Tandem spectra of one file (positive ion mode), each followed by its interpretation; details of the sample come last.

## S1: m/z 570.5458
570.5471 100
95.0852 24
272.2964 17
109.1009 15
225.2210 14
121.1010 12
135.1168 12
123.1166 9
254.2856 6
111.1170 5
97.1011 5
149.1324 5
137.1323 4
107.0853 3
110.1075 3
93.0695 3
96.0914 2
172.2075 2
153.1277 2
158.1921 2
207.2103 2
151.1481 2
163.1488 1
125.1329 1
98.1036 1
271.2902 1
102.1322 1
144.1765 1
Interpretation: Small ions: 153.1277 C10H17O+, 151.1481 C11H19+, 149.1324 C11H17+, 137.1323 C10H17+, 135.1168 C10H15+, 125.1329 C9H17+, 123.1166 C9H15+, 121.1010 C9H13+, 111.1170 C8H15+, 109.1009 C8H13+, 107.0853 C8H11+, 97.1011 C7H13+, 95.0852 C7H11+, 93.0695 C7H9+. No confident formula. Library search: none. Elutes at 963 s.

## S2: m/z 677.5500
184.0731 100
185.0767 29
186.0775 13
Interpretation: Reads as inorganic or metal-containing ion. A better scan would help confirm this. Estimated probability 0.78. Elutes at 967 s.

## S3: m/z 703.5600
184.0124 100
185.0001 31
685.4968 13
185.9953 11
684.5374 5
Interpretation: Formula candidates: C40H80O7P+, score 0.17. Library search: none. Elutes at 978 s.

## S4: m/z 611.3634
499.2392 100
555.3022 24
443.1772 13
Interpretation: Ion formula probably C40H52O3P+. Likely class: Benzene and substituted derivatives. Estimated probability 0.66. Elutes at 980 s.
Structure candidates for C40H51O3P [M+H]+, most likely first: CC(C)(C)c1ccc(OP(Oc2ccc(-c3ccccc3)cc2)Oc2ccc(C(C)(C)C)cc2C(C)(C)C)c(C(C)(C)C)c1 (in silico), p=0.10 | not listed, p=0.90
Peak assignments: m/z 443.1772 C28H28O3P+ loss of C12H24 | m/z 499.2392 C32H36O3P+ loss of C8H16 | m/z 555.3022 C36H44O3P+ loss of C4H8

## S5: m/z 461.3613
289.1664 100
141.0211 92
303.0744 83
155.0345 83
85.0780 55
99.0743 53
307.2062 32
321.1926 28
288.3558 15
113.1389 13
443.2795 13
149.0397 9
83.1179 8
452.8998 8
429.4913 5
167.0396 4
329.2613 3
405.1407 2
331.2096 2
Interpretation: Ion formula probably C29H49O4+. A better scan would help confirm this. Some main peaks are unassigned, so the spectrum may be mixed. Elutes at 983 s.

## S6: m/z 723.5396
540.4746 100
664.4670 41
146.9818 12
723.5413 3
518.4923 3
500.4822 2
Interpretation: A weak lead: SM 34:2;O2, C39H77N2O6P, [M+Na]+. Estimated probability 0.55. Elutes at 991 s.
Peak assignments: m/z 146.9818 C2H5NaO4P+ | m/z 664.4670 C36H68NNaO6P+ loss of C3H9N | m/z 723.5413 precursor

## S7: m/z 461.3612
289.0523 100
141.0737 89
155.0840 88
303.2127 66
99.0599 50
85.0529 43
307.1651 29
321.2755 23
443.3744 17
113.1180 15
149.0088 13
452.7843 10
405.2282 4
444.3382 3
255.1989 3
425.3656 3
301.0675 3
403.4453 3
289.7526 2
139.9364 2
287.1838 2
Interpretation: Composition C29H49O4+; not identified further. A better scan would help confirm this. Some main peaks are unassigned, so the spectrum may be mixed. Elutes at 992 s.

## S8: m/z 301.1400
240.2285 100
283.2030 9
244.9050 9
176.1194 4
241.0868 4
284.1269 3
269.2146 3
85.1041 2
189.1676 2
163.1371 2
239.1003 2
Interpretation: Composition C16H22NaO4+; not identified further. This ion alone may not settle the call. Elutes at 995 s.

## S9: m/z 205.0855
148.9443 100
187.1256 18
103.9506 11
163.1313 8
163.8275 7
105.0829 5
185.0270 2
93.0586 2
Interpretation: Ion formula probably C12H13O3+. A better scan would help confirm this. Some main peaks are unassigned, so the spectrum may be mixed. Elutes at 998 s.

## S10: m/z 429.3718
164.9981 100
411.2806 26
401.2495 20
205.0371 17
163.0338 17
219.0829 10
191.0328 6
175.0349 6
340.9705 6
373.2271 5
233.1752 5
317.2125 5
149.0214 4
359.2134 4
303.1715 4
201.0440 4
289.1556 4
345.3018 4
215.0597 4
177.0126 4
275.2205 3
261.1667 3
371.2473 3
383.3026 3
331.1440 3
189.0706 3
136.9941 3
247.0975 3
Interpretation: Composition C29H49O2+; not identified further. A better scan would help confirm this. Some main peaks are unassigned, so the spectrum may be mixed. Elutes at 998 s.

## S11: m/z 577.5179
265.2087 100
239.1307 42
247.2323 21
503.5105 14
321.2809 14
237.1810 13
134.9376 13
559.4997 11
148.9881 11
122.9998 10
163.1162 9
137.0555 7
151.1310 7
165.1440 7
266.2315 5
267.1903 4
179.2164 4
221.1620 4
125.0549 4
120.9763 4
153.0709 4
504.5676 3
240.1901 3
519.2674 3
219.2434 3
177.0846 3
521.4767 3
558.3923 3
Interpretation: Composition C37H69O4+; not identified further. A better scan would help confirm this. Some main peaks are unassigned, so the spectrum may be mixed. Elutes at 1005 s.

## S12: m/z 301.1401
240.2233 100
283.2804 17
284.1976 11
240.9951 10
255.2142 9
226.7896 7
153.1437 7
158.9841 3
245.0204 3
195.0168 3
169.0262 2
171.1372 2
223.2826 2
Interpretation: Composition C16H22NaO4+; not identified further. This ion alone may not settle the call. Elutes at 1005 s.

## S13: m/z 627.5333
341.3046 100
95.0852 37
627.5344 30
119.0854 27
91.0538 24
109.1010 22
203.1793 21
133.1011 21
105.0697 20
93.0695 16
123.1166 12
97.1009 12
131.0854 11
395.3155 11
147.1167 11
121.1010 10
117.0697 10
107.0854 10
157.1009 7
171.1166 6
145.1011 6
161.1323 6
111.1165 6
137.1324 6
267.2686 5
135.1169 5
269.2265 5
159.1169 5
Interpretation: Ion formula probably C41H71O4+. Elutes at 1010 s.
Peak assignments: m/z 91.0538 C7H7+ | m/z 93.0695 C7H9+ | m/z 95.0852 C7H11+ | m/z 97.1009 C7H13+ | m/z 105.0697 C8H9+ | m/z 107.0854 C8H11+ | m/z 109.1010 C8H13+ | m/z 111.1165 C8H15+ | m/z 117.0697 C9H9+ | m/z 119.0854 C9H11+ | m/z 121.1010 C9H13+ | m/z 123.1166 C9H15+ | m/z 131.0854 C10H11+ | m/z 133.1011 C10H13+ | m/z 135.1169 C10H15+ | m/z 137.1324 C10H17+ | m/z 145.1011 C11H13+ | m/z 147.1167 C11H15+ | m/z 157.1009 C12H13+ | m/z 159.1169 C12H15+ | m/z 161.1323 C12H17+ | m/z 171.1166 C13H15+ | m/z 203.1793 C15H23+ | m/z 267.2686 C18H35O+ | m/z 269.2265 C20H29+ | m/z 341.3046 C21H41O3+ | m/z 395.3155 C24H43O4+ | m/z 627.5344 precursor

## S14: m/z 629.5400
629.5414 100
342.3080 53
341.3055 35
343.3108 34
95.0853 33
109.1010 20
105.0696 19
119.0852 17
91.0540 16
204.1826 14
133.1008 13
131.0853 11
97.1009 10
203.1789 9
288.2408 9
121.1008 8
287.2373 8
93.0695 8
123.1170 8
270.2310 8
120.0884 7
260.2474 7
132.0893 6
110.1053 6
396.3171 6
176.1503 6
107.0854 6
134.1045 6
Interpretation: Ion formula probably C41H71O4+. The selected precursor is its M+2 isotope peak. Estimated probability 0.86. Elutes at 1017 s.

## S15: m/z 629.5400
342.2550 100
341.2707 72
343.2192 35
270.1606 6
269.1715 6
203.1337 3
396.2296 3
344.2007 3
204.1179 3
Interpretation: Ion formula probably C41H71O4+. The selected precursor is its M+2 isotope peak. Elutes at 1017 s.

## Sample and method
Source: Homo sapiens
Acquired on: LTQ Velos ETD
Sample metadata: method: LC-MS/MS lipidomics, positive mode; clinical group: undiagnosed disease network participant (proband or relative); material: blood plasma
Study: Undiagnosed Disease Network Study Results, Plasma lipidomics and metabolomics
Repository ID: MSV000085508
